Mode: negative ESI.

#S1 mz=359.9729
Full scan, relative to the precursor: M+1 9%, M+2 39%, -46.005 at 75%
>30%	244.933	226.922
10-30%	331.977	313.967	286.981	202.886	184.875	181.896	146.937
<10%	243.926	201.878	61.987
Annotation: Reads as inorganic or metal-containing ion. Estimated probability 0.80. Eluted at 57.0 min. Collision energy 30.

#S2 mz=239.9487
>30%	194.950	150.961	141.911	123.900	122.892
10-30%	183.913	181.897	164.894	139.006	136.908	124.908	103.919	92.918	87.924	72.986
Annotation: Reads as inorganic or metal-containing ion. Estimated probability 0.80. Eluted at 57.0 min. Collision energy 30.

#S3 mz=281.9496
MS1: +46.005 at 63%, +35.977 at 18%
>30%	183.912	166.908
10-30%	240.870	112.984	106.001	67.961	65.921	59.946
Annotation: Reads as inorganic or metal-containing ion. A better scan would help confirm this. Estimated probability 0.78. Eluted at 57.0 min. Collision energy 30.

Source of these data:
Organism listed for the study: Reticulitermes speratus
Instrument: Q Exactive
Run details: isolate: WMC_MT548; organism: Reticulitermes speratus; tissue: Worker midgut content
Accession: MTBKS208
